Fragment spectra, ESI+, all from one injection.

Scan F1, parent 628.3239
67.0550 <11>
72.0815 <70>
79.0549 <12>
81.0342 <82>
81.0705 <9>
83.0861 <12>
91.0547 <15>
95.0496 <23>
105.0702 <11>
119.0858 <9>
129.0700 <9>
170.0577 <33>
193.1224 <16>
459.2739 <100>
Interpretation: Low-mass fragments fit 129.0700 C10H9+, 119.0858 C9H11+, 105.0702 C8H9+. Energy setting: 27.5.

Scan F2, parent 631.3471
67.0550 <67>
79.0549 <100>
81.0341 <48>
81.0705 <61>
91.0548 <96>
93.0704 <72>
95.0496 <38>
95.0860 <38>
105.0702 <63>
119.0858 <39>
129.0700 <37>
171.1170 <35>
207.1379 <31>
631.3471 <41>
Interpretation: Best ion formula, uncertain: C35H51O10+. (p = 0.63). Energy setting: 27.5.
Peaks: m/z 67.0550 C5H7+ | m/z 79.0549 C6H7+ | m/z 81.0341 C5H5O+ | m/z 81.0705 C6H9+ | m/z 91.0548 C7H7+ | m/z 93.0704 C7H9+ | m/z 95.0496 C6H7O+ | m/z 95.0860 C7H11+ | m/z 105.0702 C8H9+ | m/z 119.0858 C9H11+ | m/z 129.0700 C10H9+ | m/z 171.1170 C13H15+ | m/z 207.1379 C13H19O2+ | m/z 631.3471 C35H51O10+ (precursor)

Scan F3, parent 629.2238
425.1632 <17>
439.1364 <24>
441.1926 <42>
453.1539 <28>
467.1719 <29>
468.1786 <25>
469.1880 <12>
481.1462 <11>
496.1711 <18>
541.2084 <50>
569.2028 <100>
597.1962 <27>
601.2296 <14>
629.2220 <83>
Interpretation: Best ion formula, uncertain: C33H33N4O9+. (p = 0.59). Energy setting: 27.5.
Peaks: m/z 425.1632 C27H23NO4+• | m/z 439.1364 C22H21N3O7+• | m/z 441.1926 C26H25N4O3+ | m/z 453.1539 C25H25O8+ | m/z 467.1719 C27H23N4O4+ | m/z 469.1880 C27H25N4O4+ | m/z 496.1711 C25H26N3O8+ | m/z 541.2084 C30H29N4O6+ (loss of C3H4O3) | m/z 569.2028 C31H29N4O7+ (loss of C2H4O2) | m/z 601.2296 C32H33N4O8+ (loss of CO) | m/z 629.2220 C33H33N4O9+ (precursor)

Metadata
Study organism: Cheniella glauca
Instrument: Q Exactive
Data set: Reference metabolome of Cheniella glauca, several tissues, redundant spectra removed
